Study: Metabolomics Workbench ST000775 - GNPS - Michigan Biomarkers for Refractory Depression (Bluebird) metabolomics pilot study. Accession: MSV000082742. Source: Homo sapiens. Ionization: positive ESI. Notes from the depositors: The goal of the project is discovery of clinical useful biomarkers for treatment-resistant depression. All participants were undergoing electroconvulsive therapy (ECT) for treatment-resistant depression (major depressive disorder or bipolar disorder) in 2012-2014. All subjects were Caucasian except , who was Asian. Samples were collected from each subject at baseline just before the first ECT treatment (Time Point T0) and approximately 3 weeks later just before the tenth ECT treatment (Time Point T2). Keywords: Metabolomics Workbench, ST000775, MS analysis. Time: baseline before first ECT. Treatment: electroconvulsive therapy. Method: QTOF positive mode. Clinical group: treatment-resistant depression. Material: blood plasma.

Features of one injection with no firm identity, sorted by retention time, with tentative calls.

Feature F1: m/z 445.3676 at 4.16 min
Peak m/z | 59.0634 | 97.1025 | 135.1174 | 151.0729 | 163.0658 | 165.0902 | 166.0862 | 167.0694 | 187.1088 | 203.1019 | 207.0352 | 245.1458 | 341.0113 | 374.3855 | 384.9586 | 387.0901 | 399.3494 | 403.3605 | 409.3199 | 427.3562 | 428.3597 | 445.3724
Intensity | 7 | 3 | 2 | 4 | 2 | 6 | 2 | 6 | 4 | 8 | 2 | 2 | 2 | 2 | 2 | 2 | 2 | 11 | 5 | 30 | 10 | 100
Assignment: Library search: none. Formula: undetermined. Precursor loses C2H2O to 403.3605. Small ions: 135.1174 C10H15+.

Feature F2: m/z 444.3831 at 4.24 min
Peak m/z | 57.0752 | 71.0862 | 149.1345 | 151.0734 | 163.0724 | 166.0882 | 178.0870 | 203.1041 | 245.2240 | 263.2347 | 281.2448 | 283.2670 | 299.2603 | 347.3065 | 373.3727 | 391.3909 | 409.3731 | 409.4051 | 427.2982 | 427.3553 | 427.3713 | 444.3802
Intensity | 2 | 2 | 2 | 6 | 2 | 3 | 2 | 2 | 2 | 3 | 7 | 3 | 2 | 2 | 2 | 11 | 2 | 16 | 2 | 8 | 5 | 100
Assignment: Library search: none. Formula: undetermined. Small ions: 71.0862 C5H11+.

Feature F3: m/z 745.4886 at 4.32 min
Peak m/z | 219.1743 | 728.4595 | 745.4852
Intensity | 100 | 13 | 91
annotation | C15H23O+ | C44H62N3O6+ loss of NH3 | precursor
Assignment: [M+NH4]+ of C44H61N3O6; best candidate, uncertain: CC(C)(C)c1cc(Cn2c(=O)n(Cc3cc(C(C)(C)C)c(O)c(C(C)(C)C)c3)c(=O)n(Cc3cc(C(C)(C)C)c(O)c(C(C)(C)C)c3)c2=O)ccc1O. Class: Benzene and substituted derivatives. Confidence 0.67.
Ranked candidates for C44H61N3O6 [M+NH4]+: CC(C)(C)c1cc(Cn2c(=O)n(Cc3cc(C(C)(C)C)c(O)c(C(C)(C)C)c3)c(=O)n(Cc3cc(C(C)(C)C)c(O)c(C(C)(C)C)c3)c2=O)ccc1O (0.67); none of these (0.33)

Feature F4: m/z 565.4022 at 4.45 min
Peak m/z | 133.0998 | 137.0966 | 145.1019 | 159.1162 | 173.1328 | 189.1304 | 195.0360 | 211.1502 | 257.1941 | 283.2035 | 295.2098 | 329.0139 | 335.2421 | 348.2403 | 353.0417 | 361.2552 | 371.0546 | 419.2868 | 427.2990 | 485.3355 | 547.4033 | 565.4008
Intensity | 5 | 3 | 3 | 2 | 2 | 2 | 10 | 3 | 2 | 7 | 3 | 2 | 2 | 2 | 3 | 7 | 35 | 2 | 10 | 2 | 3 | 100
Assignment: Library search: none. Formula: undetermined. Small ions: 173.1328 C13H17+, 145.1019 C11H13+.

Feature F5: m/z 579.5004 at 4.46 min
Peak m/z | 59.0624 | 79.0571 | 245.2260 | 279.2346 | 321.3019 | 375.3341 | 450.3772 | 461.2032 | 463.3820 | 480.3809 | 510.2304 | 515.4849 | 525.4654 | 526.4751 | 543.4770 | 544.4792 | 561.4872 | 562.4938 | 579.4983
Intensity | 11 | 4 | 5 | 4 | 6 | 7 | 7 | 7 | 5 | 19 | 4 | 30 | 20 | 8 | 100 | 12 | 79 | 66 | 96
annotation | - | - | C18H29+ | - | - | - | - | - | C29H51O4+ | C29H52O5+• | - | C35H63O2+ loss of CH2O2 + H2O | C36H61O2+ loss of 3 H2O | - | C36H63O3+ loss of 2 H2O | - | C36H65O4+ loss of H2O | C36H66O4+• | precursor
Assignment: Likely formula C36H66O5 ([M+H]+, ion C36H67O5+). Confidence 0.79.

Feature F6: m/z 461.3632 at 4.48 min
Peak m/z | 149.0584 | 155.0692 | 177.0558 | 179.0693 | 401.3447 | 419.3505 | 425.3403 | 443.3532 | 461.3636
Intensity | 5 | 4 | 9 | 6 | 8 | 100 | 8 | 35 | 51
annotation | - | - | C10H9O3+ | - | C27H45O2+ loss of C2H4O2 | C27H47O3+ loss of C2H2O | C29H45O2+ loss of 2 H2O | C29H47O3+ loss of H2O | precursor
Assignment: Likely formula C29H48O4 ([M+H]+, ion C29H49O4+). Confidence 0.83.
Ranked candidates for C29H48O4 [M+H]+: Cc1c(O)c(C)c(C(=O)O)c2c1CCC(C)(CCCC(C)CCCC(C)CCCC(C)C)O2 (0.06); Cc1c(C)c2c(c(C(=O)O)c1O)CCC(C)(CCCC(C)CCCC(C)CCCC(C)C)O2 (0.05); none of these (0.89)

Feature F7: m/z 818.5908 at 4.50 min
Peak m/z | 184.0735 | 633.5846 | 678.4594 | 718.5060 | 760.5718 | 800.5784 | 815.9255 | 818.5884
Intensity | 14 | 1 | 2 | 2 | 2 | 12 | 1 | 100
annotation | C5H15NO4P+ | C41H77O4+ | - | C38H73NO9P+ | - | C44H83NO9P+ loss of H2O | - | precursor
Assignment: Likely formula C44H84NO10P ([M+H]+, ion C44H85NO10P+). Class: Glycerophospholipids. Confidence 0.79.

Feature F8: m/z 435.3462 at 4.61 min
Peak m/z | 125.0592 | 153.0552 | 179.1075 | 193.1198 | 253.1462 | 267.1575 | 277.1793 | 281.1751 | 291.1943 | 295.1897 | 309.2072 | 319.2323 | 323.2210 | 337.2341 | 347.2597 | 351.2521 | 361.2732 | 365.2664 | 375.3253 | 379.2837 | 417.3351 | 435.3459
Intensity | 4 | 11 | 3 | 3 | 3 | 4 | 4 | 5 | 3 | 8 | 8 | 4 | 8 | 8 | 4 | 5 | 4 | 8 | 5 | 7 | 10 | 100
annotation | C7H9O2+ | C8H9O3+ | C11H15O2+ | - | - | - | C17H25O3+ | C16H25O4+ | C18H27O3+ | C17H27O4+ | C18H29O4+ | - | C19H31O4+ | - | C22H35O3+ loss of C5H12O | C21H35O4+ loss of C6H12 | C23H37O3+ loss of C4H10O | - | C25H43O2+ loss of C2H4O2 | C23H39O4+ loss of C4H8 | C27H45O3+ loss of H2O | precursor
Assignment: Tentative composition C27H47O4+. Confidence 0.78.

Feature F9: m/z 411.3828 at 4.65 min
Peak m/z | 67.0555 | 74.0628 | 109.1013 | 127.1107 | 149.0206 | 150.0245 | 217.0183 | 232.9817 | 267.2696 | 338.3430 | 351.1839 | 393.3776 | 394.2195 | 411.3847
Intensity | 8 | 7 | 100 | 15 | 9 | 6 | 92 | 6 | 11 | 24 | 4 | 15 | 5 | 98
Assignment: The ion is C26H51O3+. Another ion of the same compound would help confirm this.

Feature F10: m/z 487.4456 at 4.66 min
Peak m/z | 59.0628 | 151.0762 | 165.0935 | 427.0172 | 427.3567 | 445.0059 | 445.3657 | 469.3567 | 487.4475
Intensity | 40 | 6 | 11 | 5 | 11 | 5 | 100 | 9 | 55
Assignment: Tentative composition C28H59N2O4+. This scan alone may not settle the call.

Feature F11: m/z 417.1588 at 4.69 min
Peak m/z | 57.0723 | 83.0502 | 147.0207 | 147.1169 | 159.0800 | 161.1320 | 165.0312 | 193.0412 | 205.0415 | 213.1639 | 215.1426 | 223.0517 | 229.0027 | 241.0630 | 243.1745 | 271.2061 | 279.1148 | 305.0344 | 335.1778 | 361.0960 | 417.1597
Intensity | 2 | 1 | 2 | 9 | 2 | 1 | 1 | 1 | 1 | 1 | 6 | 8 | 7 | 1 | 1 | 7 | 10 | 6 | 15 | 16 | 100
annotation | - | C5H7O+ | C5H8O3P+ | C11H15+ | C11H11O+ | C12H17+ | - | - | - | C16H21+ | C15H19O+ | C11H12O3P+ | C5H11O6P2+ from *OP1OCC2(COP(O)OC2)CO1 | - | C17H23O+ | - | C15H20O3P+ | C11H15O6P2+ | C19H28O3P+ loss of H3O3P | C15H23O6P2+ loss of C4H8 | precursor
Assignment: [M+H]+ of C19H30O6P2, probably CC(C)(C)c1ccc(OP2OCC3(COP(O)OC3)CO2)c(C(C)(C)C)c1. Class: Benzene and substituted derivatives. Confidence 0.79.
Ranked candidates for C19H30O6P2 [M+H]+: CC(C)(C)c1ccc(OP2OCC3(COP(O)OC3)CO2)c(C(C)(C)C)c1 (0.79); none of these (0.21)

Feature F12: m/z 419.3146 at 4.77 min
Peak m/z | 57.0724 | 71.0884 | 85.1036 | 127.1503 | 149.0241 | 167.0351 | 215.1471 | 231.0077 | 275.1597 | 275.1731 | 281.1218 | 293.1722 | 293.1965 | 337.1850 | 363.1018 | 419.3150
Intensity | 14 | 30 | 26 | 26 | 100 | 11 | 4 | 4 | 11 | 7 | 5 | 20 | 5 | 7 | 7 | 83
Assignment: The ion is C26H43O4+. This scan alone may not settle the call.

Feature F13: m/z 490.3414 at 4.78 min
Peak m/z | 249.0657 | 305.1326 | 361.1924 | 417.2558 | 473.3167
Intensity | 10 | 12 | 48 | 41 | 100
annotation | - | C17H22O3P+ | C21H30O3P+ | C25H38O3P+ loss of C4H11N | C29H46O3P+ loss of NH3
Assignment: Tentative composition C29H49NO3P+. Class: Benzene and substituted derivatives. Confidence 0.78.
Ranked candidates for C29H45O3P [M+NH4]+: bis(2,4-ditert-butylphenyl) methyl phosphite, COP(Oc1ccc(C(C)(C)C)cc1C(C)(C)C)Oc1ccc(C(C)(C)C)cc1C(C)(C)C (0.30); CC(C)(C)c1ccc(OP(C)(=O)Oc2ccc(C(C)(C)C)cc2C(C)(C)C)c(C(C)(C)C)c1 (0.11); none of these (0.59)

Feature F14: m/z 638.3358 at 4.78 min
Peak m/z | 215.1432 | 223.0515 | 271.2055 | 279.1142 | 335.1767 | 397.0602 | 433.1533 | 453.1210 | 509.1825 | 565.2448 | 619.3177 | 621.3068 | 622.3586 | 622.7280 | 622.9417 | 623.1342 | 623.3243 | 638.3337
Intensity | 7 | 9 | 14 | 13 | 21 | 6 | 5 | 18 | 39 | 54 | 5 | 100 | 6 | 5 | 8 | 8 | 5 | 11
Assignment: Tentative composition C33H54NO7P2+.

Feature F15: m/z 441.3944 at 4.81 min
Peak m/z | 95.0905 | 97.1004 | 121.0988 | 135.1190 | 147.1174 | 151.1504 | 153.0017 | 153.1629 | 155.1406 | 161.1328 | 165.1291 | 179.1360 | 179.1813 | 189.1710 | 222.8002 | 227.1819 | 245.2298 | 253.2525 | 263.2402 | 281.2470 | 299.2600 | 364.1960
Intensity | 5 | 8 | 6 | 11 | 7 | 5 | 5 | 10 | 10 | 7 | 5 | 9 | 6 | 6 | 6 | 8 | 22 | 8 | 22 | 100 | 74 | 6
annotation | - | C7H13+ | - | - | C11H15+ | - | - | C11H21+ | - | C12H17+ | - | - | - | - | - | - | - | C17H33O+ | - | C18H33O2+ | C18H35O3+ | -
Assignment: Tentative composition C27H53O4+. Confidence 0.52.
Ranked candidates for C27H52O4 [M+H]+: CC(C)CCCOC(C)(C)OCCCC(=O)CCCCCCCCCCC(=O)C(C)C (0.06); 7-tetradecanoyloxytridecanoic acid, CCCCCCCCCCCCCC(=O)OC(CCCCCC)CCCCCC(=O)O (0.05); none of these (0.89)
